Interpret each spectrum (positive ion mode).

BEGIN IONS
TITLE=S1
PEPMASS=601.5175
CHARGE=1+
601.518 100 precursor
95.085 22 C7H11+
109.101 16 C8H13+
121.101 14 C9H13+
263.237 14 C18H31O+
135.117 13 C10H15+
545.492 12 C36H65O3+
123.117 11 C9H15+
265.252 9 C18H33O+
527.482 8 C36H63O2+
149.132 8 C11H17+
97.101 8 C7H13+
137.132 6 C10H17+
107.085 5 C8H11+
163.148 5 C12H19+
93.069 5 C7H9+
245.226 5 C18H29+
247.242 4 C18H31+
111.116 4 C8H15+
151.148 4 C11H19+
161.132 4 C12H17+
175.148 3 C13H19+
133.101 3 C10H13+
147.117 3 C11H15+
339.289 2 C21H39O3+
119.085 2 C9H11+
165.164 2 C12H21+
177.164 2 C13H21+
END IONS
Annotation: Best ion formula, uncertain: C39H69O4+. Confidence 0.85. Observed at 1351 s.

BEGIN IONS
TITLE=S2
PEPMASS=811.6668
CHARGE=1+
184.075 100 C12H10NO+
751.694 24
793.718 22
752.670 10 C46H91NO4P+
627.587 2
750.785 2
782.193 2
END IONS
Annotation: A weak lead: SM 42:3;O2, C47H91N2O6P, [M+H]+. Confidence 0.68. Observed at 1356 s.

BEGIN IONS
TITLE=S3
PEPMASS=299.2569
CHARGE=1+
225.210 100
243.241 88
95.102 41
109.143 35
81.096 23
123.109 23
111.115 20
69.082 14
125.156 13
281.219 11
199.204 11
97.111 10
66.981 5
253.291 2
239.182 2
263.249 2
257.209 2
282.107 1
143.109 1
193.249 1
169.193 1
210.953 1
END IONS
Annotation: Best ion formula, uncertain: C18H35O3+. This scan alone may not settle the call. Much of the strong signal is not assigned to this ion. Observed at 1367 s.

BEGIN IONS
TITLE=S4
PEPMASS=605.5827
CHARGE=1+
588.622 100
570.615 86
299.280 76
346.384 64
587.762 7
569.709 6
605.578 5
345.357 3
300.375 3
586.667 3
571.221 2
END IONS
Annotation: Reads as inorganic or metal-containing ion. Confidence 0.80. Observed at 1362 s.

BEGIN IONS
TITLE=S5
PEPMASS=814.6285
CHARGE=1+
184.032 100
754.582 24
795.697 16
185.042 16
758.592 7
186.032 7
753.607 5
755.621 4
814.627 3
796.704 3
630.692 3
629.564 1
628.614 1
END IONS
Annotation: Best ion formula, uncertain: C46H89NO8P+. This scan alone may not settle the call. Observed at 1329 s.

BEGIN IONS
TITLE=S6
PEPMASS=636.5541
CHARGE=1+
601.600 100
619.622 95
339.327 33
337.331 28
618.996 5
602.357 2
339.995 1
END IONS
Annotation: Best ion formula, uncertain: C39H74NO5+. This scan alone may not settle the call. Much of the strong signal is not assigned to this ion. Observed at 1350 s.

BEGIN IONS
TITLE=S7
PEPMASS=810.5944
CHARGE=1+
146.982 100 C2H5NaO4P+
627.531 67
184.073 63
605.550 44
751.523 23 C41H77NaO8P+
628.536 17
606.554 11
810.598 10 precursor
752.529 7
467.253 5 C23H41NaO6P+
265.252 2
469.269 2
125.000 2
95.085 1
185.077 1
147.985 1
526.326 1
504.344 1
109.101 1
506.360 1
END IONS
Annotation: The ion is C44H86NNaO8P+. This scan alone may not settle the call. Confidence 0.90. Observed at 1320 s.

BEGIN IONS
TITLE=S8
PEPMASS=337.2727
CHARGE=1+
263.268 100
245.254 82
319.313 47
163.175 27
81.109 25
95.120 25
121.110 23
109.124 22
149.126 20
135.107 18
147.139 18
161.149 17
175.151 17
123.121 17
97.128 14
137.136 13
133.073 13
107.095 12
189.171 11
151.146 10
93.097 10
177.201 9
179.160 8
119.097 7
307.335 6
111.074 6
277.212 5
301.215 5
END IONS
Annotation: Best ion formula, uncertain: C21H37O3+. Much of the strong signal is not assigned to this ion. Observed at 1352 s.

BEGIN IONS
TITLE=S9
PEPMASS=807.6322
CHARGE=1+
624.568 100
748.561 40 C42H80NNaO6P+
146.982 11 C2H5NaO4P+
625.573 5
807.634 4 precursor
584.577 3
602.587 3
749.568 2
END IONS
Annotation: A weak lead: SM 40:2;O2, C45H89N2O6P, [M+Na]+. Confidence 0.51. Observed at 1338 s.

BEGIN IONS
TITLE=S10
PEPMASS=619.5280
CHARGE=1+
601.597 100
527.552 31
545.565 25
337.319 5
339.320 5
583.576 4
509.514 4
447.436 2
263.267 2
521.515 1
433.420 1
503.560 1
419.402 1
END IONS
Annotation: Reads as inorganic or metal-containing ion. Confidence 0.80. Observed at 1354 s.

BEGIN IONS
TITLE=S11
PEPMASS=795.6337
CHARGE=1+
612.568 100
736.562 40 C41H80NNaO6P+
613.573 23
146.982 17 C2H5NaO4P+
737.565 11
795.635 3 precursor
572.576 3
590.588 2
184.073 1
END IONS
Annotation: C44H89N2NaO6P+; most likely C44H89N2O6P as [M+Na]+. No structure assigned. Confidence 0.78. Observed at 1364 s.

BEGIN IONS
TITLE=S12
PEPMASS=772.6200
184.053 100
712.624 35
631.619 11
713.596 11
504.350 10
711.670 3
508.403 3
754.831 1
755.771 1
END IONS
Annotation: Likely the lipid PC O-36:2 (C44H86NO7P, [M+H]+). This scan alone may not settle the call. Confidence 0.77. Observed at 1367 s.

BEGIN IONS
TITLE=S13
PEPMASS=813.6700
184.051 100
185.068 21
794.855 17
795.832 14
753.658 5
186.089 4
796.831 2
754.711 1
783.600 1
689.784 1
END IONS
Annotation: Best ion formula, uncertain: C47H92N2O6P+. The selected precursor is its M+2 isotope peak. Confidence 0.50. Observed at 1349 s.

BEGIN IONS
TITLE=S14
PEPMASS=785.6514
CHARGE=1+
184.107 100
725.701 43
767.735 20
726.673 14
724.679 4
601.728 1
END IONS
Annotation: Best ion formula, uncertain: C45H90N2O6P+. Much of the strong signal is not assigned to this ion. Observed at 1357 s.

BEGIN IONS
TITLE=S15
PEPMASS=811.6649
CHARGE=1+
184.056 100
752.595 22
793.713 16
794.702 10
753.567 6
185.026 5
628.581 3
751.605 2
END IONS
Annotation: The ion is C47H92N2O6P+. This scan alone may not settle the call. Much of the strong signal is not assigned to this ion. Observed at 1330 s.

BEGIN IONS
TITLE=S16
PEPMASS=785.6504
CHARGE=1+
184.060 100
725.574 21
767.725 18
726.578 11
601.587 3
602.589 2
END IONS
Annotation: The ion is C45H90N2O6P+. Observed at 1320 s.

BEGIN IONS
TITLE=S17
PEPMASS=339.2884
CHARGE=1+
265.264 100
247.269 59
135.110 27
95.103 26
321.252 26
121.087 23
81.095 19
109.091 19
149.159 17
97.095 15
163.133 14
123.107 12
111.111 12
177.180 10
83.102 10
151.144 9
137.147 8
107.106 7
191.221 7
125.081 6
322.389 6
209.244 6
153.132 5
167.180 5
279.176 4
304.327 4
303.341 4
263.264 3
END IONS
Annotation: The ion is C21H39O3+. This scan alone may not settle the call. Much of the strong signal is not assigned to this ion. Observed at 1355 s.

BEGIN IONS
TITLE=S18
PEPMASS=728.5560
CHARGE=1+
392.292 100 C20H43NO4P+
337.299 23
710.583 14
390.369 3
393.036 3
587.499 1
294.325 1
END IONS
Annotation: Best ion formula, uncertain: C41H79NO7P+. Confidence 0.90. Observed at 1329 s.

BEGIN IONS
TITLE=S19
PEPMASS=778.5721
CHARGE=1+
392.332 100 C28H42N+
387.351 41
418.359 35
760.645 18
637.646 7
361.325 7
294.333 2
734.587 2
510.364 2
390.386 1
END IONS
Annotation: Best ion formula, uncertain: C45H81NO7P+. This scan alone may not settle the call. Confidence 0.80. Observed at 1318 s.

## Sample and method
MS platform: LTQ Velos ETD
This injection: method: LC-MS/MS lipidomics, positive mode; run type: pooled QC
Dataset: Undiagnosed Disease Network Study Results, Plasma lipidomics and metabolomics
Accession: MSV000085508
